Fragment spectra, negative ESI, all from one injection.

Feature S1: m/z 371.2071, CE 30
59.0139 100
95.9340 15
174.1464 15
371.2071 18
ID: Tentative composition C19H31O7-. The spectrum may be mixed. Eluted at 597 s.
Fragment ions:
m/z 371.2071 C19H31O7- (precursor)
m/z 59.0139 C2H3O2-

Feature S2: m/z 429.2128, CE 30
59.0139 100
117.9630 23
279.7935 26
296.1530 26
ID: Composition C21H33O9-; not identified further. This scan alone may not settle the call. The spectrum may be mixed. Eluted at 597 s.
Fragment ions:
m/z 59.0139 C2H3O2-

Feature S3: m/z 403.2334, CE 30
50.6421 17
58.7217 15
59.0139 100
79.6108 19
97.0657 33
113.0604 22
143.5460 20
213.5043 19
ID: Composition C20H35O8-; not identified further. The spectrum may be mixed. Eluted at 597 s.
Fragment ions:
m/z 113.0604 C6H9O2-
m/z 97.0657 C6H9O-
m/z 59.0139 C2H3O2-

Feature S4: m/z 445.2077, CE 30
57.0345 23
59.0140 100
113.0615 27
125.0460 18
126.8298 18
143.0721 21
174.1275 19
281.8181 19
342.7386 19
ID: Tentative composition C21H33O10-. This scan alone may not settle the call. The spectrum may be mixed. Eluted at 597 s.
Fragment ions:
m/z 143.0721 C7H11O3-
m/z 125.0460 C3H9O5-
m/z 113.0615 C6H9O2-
m/z 59.0140 C2H3O2-
m/z 57.0345 C3H5O-

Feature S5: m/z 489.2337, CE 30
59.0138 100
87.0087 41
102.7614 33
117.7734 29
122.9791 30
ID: Tentative composition C23H37O11-. This scan alone may not settle the call. The spectrum may be mixed. Eluted at 597 s.
Fragment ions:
m/z 87.0087 C3H3O3-
m/z 59.0138 C2H3O2-

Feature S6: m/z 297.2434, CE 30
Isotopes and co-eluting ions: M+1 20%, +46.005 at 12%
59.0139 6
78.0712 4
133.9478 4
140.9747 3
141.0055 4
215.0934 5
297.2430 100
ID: Tentative composition C18H33O3-. Eluted at 596 s.

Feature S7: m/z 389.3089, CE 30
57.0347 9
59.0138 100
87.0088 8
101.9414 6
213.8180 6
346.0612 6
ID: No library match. Tentative formulas, best first: C22H45O3S- (68% of fragment height). The spectrum may be mixed. Eluted at 597 s.

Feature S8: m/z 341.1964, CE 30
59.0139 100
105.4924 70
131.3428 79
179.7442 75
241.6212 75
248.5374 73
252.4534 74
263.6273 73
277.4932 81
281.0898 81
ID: Tentative composition C18H29O6-. Some main peaks are unassigned, so the spectrum may be mixed. The spectrum may be mixed. Eluted at 596 s.

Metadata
MS platform: Thermo Orbitrap ID-X Tribrid
Study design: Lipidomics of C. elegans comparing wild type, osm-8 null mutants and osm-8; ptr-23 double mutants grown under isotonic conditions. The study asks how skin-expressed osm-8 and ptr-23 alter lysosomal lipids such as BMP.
Sample: run type: pooled QC; method: negative mode lipidomics, C18; chromatography: Reversed phase; Thermo Accucore Vanquish C18+ UHPLC (100 x 2.1mm, 1.5um); material: Worms
Dataset: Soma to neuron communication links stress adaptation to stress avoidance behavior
